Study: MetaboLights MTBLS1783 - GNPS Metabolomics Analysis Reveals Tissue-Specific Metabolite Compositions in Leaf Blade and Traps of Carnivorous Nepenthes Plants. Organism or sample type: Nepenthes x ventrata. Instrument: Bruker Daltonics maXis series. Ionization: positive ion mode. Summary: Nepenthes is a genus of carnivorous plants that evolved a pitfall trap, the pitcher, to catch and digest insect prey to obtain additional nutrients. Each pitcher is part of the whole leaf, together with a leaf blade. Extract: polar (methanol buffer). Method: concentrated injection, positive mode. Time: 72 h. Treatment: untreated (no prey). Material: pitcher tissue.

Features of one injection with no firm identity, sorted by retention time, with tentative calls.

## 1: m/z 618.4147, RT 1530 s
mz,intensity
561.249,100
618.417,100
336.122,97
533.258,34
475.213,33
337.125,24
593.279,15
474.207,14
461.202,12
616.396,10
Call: Unassigned.

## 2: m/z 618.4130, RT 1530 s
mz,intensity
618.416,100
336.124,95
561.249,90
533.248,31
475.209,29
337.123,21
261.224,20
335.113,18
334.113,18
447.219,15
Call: Not annotated.

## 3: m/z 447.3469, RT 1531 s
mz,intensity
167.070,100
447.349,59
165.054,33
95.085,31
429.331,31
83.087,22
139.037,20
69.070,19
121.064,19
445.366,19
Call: Fragment formulas: 167.070 C9H11O3+, 165.054 C9H9O3+, 95.085 C7H11+. Ion formula probably C28H47O4+.

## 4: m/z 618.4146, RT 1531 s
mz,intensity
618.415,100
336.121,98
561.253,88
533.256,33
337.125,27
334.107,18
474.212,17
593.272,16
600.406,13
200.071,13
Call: Neutral losses: H2O to 600.406.

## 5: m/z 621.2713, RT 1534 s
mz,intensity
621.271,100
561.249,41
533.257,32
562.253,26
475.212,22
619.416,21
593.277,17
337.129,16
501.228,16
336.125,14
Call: Neutral losses: CO to 593.277, C2H4O2 to 561.249, C6H10O4 to 475.212.

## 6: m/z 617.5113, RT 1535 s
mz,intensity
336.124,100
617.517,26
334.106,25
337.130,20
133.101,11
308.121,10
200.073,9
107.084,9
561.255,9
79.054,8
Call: Ion formula probably C39H69O5+. This scan alone may not settle the call. Some main peaks are unassigned, so the spectrum may be mixed.

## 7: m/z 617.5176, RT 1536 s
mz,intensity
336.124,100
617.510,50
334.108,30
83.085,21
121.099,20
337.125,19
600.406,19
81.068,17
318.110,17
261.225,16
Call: Small ions: 83.085 C6H11+.

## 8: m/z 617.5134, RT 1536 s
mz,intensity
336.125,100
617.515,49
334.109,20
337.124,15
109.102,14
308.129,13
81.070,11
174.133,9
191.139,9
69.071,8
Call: Ion formula probably C39H69O5+. This scan alone may not settle the call. Some main peaks are unassigned, so the spectrum may be mixed.

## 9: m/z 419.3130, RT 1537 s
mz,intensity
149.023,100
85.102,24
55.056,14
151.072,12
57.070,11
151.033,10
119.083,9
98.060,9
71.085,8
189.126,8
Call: Assigned ions: 189.126 C13H17O+, 149.023 C8H5O3+, 71.085 C5H11+, 57.070 C4H9+. Ion formula probably C26H43O4+. Class: Benzene and substituted derivatives. Estimated probability 0.59.
Candidates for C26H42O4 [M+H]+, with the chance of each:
- Diisononyl phthalate, CC(C)CCCCCCOC(=O)c1ccccc1C(=O)OCCCCCCC(C)C 13%
- Octyl decyl phthalate, CCCCCCCCCCOC(=O)c1ccccc1C(=O)OCCCCCCCC 3%
- something else 84%

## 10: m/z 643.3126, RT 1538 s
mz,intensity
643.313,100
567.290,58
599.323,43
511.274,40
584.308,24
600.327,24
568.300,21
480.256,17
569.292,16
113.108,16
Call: Neutral losses: CO2 to 599.323, C5H8O4 to 511.274. Small ions: 113.108 C6H13N2+.

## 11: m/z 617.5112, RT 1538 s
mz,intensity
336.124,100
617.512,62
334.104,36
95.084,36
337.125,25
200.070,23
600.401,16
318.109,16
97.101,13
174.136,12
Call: Ion formula probably C39H69O5+. This scan alone may not settle the call. Some main peaks are unassigned, so the spectrum may be mixed.

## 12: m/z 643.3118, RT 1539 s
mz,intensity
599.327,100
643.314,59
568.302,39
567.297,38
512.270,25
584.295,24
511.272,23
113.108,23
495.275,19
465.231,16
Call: Neutral losses: C5H8O4 to 511.272. Small ions: 113.108 C6H13N2+.

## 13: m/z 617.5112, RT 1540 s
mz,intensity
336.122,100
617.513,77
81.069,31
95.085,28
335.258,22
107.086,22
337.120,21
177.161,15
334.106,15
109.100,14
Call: Fragments: 335.258 C21H35O3+, 95.085 C7H11+, 81.069 C6H9+. Ion formula probably C39H69O5+.

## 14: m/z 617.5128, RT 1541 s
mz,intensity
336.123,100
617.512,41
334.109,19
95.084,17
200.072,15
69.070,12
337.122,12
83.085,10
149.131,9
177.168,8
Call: Ion formula probably C39H69O5+. This scan alone may not settle the call. Some main peaks are unassigned, so the spectrum may be mixed.

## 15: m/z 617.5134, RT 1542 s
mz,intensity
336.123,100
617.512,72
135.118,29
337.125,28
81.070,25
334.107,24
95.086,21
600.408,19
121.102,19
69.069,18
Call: Ion formula probably C39H69O5+. This scan alone may not settle the call.

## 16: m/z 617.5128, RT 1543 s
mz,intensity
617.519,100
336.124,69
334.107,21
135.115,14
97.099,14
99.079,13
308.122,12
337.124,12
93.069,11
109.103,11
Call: Unassigned.

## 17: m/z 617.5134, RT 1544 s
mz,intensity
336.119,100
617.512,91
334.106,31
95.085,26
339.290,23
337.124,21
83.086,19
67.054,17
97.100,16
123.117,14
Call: Fragment formulas: 339.290 C21H39O3+, 95.085 C7H11+, 83.086 C6H11+. Ion formula probably C39H69O5+.

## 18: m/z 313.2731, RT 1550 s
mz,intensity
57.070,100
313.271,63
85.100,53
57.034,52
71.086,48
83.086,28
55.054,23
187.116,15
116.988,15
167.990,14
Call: Fragment formulas: 85.100 C6H13+, 57.070 C4H9+, 57.034 C3H5O+. Ion formula C19H37O3+; adduct and structure open. Class: Glycerolipids. Estimated probability 1.00.

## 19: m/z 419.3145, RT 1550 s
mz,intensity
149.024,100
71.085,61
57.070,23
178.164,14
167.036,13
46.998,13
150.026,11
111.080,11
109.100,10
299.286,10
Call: Likely formula C26H42O4 ([M+H]+, ion C26H43O4+). Class: Benzene and substituted derivatives. This scan alone may not settle the call. Estimated probability 0.77.
Candidates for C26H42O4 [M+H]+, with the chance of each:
- Diisononyl phthalate, CC(C)CCCCCCOC(=O)c1ccccc1C(=O)OCCCCCCC(C)C 23%
- bis(2,6-dimethylheptyl) benzene-1,2-dicarboxylate, CC(C)CCCC(C)COC(=O)c1ccccc1C(=O)OCC(C)CCCC(C)C 5%
- Octyl decyl phthalate, CCCCCCCCCCOC(=O)c1ccccc1C(=O)OCCCCCCCC 4%
- bis(4,5-dimethylheptyl) benzene-1,2-dicarboxylate, CCC(C)C(C)CCCOC(=O)c1ccccc1C(=O)OCCCC(C)C(C)CC 3%
- something else 65%

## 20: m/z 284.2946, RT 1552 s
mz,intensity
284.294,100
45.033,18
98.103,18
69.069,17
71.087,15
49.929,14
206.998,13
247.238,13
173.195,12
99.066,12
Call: Main product ions: 71.087 C5H11+, 69.069 C5H9+, 45.033 C2H5O+. Ion formula probably C18H38NO+.

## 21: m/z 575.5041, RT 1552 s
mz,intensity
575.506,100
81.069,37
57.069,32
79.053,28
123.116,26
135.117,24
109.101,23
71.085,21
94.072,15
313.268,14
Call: Assigned ions: 123.116 C9H15+, 81.069 C6H9+, 79.053 C6H7+, 57.069 C4H9+. Ion formula probably C37H67O4+.

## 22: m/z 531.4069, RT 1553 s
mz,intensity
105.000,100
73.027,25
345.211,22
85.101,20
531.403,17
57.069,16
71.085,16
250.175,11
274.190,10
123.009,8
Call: Assigned ions: 105.000 C3H5O2S+, 85.101 C6H13+, 73.027 C3H5O2+, 57.069 C4H9+. [M+H]+ of C30H58O5S; probably CCCCCCCCCCCCOC(=O)CCSCCC(=O)OCCCCCCC(O)CCCCC or a near isomer. Class: Carboxylic acids and derivatives. Estimated probability 0.80.
Candidates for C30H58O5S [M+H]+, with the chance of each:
- Didodecyl 3,3'-sulphinylbispropionate, CCCCCCCCCCCCOC(=O)CC[S+]([O-])CCC(=O)OCCCCCCCCCCCC 30%
- CCCCCCCCCCCCOC(=O)CCSCCC(=O)OCCCCCCC(O)CCCCC 5%
- CCCCCCCCCCCCOC(=O)CCSCC(O)C(=O)OCCCCCCCCCCCC 4%
- CC(C)CCCCCCCCCOC(=O)CC[S+]([O-])CCC(=O)OCCCCCCCCCC(C)C (in silico) 3%
- CCCCCCCCCCCCOC(=O)CCSCCC(=O)OCCCCCCCCCCCCO (in silico) 3%
- something else 55%

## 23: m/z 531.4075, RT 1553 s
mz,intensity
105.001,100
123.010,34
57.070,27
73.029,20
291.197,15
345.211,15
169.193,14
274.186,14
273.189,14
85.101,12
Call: Fragments: 123.010 C3H7O3S+, 105.001 C3H5O2S+, 57.070 C4H9+. [M+H]+ of C30H58O5S; probably CCCCCCCCCCCCOC(=O)CCSCCC(=O)OCCCCCCC(O)CCCCC or a near isomer. Class: Carboxylic acids and derivatives. Estimated probability 0.75.
Candidates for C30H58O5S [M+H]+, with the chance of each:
- CCCCCCCCCCCCOC(=O)CCSCCC(=O)OCCCCCCC(O)CCCCC 22%
- Didodecyl 3,3'-sulphinylbispropionate, CCCCCCCCCCCCOC(=O)CC[S+]([O-])CCC(=O)OCCCCCCCCCCCC 18%
- something else 60%

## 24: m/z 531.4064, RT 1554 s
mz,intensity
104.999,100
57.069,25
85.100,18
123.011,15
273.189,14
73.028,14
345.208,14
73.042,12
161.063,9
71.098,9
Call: Fragments: 273.189 C15H29O2S+, 123.011 C3H7O3S+, 104.999 C3H5O2S+, 85.100 C6H13+, 73.028 C3H5O2+, 57.069 C4H9+. [M+H]+ of C30H58O5S; probably CCCCCCCCCCCCOC(=O)CCSCCC(=O)OCCCCCCC(O)CCCCC or a near isomer. Class: Carboxylic acids and derivatives. Estimated probability 0.82.
Candidates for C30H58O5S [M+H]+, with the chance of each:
- Didodecyl 3,3'-sulphinylbispropionate, CCCCCCCCCCCCOC(=O)CC[S+]([O-])CCC(=O)OCCCCCCCCCCCC 21%
- CCCCCCCCCCCCOC(=O)CCSCCC(=O)OCCCCCCC(O)CCCCC 8%
- CCCCCCCCCCCCOC(=O)CCSCC(O)C(=O)OCCCCCCCCCCCC 6%
- CC(C)CCCCCCCCCOC(=O)CC[S+]([O-])CCC(=O)OCCCCCCCCCC(C)C (in silico) 4%
- CCCCCCCCCCCCOC(=O)CCSCCC(=O)OCCCCCCCCCCCCO (in silico) 3%
- something else 58%

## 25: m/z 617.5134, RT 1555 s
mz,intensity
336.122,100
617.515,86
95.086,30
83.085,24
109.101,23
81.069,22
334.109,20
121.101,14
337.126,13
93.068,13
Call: Assigned ions: 109.101 C8H13+, 95.086 C7H11+, 83.085 C6H11+, 81.069 C6H9+. Ion formula probably C39H69O5+.

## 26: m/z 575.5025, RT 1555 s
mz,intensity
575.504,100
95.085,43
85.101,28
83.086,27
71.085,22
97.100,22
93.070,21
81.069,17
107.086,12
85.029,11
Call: Main product ions: 95.085 C7H11+, 85.101 C6H13+, 83.086 C6H11+. Ion formula probably C37H67O4+.

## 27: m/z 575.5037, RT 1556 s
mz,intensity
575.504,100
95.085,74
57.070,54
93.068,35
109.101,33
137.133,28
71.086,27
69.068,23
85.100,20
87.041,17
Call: Main product ions: 137.133 C10H17+, 109.101 C8H13+, 95.085 C7H11+, 85.100 C6H13+, 71.086 C5H11+, 57.070 C4H9+. Likely formula C37H68O5 ([M+H-H2O]+, ion C37H67O4+). Estimated probability 0.88.

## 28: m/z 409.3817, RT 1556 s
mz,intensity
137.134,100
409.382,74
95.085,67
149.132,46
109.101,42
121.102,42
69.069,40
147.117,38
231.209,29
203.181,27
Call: Peaks explained: 149.132 C11H17+, 109.101 C8H13+, 95.085 C7H11+. Ion formula probably C30H49+. Estimated probability 0.89.

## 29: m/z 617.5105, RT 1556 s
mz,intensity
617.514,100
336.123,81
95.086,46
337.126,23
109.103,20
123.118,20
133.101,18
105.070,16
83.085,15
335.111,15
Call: Peaks explained: 133.101 C10H13+, 123.118 C9H15+, 105.070 C8H9+, 95.086 C7H11+, 83.085 C6H11+. Ion formula probably C39H69O5+.

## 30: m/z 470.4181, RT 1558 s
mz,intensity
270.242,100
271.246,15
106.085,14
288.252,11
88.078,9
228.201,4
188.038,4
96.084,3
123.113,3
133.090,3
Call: Fragment formulas: 288.252 C16H34NO3+, 270.242 C16H32NO2+, 106.085 C4H12NO2+. Tentatively 2-[dodecanoyl(2-hydroxyethyl)amino]ethyl dodecanoate, CCCCCCCCCCCC(=O)OCCN(CCO)C(=O)CCCCCCCCCCC or a related isomer (C28H55NO4, [M+H]+). Class: Fatty Acyls. Estimated probability 0.63.
Candidates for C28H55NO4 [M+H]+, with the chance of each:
- 2-[dodecanoyl(2-hydroxyethyl)amino]ethyl dodecanoate, CCCCCCCCCCCC(=O)OCCN(CCO)C(=O)CCCCCCCCCCC 63%
- something else 37%

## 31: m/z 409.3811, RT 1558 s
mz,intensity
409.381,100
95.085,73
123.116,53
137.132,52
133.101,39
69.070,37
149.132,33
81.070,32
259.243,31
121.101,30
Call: Fragments: 149.132 C11H17+, 137.132 C10H17+, 133.101 C10H13+, 123.116 C9H15+, 95.085 C7H11+, 69.070 C5H9+. Ion formula probably C30H49+. Estimated probability 0.80.

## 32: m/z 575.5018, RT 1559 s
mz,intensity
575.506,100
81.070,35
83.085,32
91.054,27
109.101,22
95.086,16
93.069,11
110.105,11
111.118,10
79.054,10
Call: Main product ions: 109.101 C8H13+, 91.054 C7H7+, 83.085 C6H11+, 81.070 C6H9+. Ion formula probably C37H67O4+. Estimated probability 0.83.

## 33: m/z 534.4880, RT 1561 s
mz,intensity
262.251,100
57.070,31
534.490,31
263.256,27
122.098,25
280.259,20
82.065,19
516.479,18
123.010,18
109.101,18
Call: Neutral losses: H2O to 516.479. Fragments: 516.479 C34H62NO2+, 262.251 C18H32N+, 109.101 C8H13+, 82.065 C5H8N+, 57.070 C4H9+. Ion formula probably C34H64NO3+. Estimated probability 0.59.

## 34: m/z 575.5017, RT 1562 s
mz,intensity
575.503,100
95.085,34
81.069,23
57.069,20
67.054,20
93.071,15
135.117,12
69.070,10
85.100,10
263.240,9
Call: Fragments: 135.117 C10H15+, 95.085 C7H11+, 93.071 C7H9+, 81.069 C6H9+, 67.054 C5H7+, 57.069 C4H9+. Likely formula C37H68O5 ([M+H-H2O]+, ion C37H67O4+). Estimated probability 0.90.
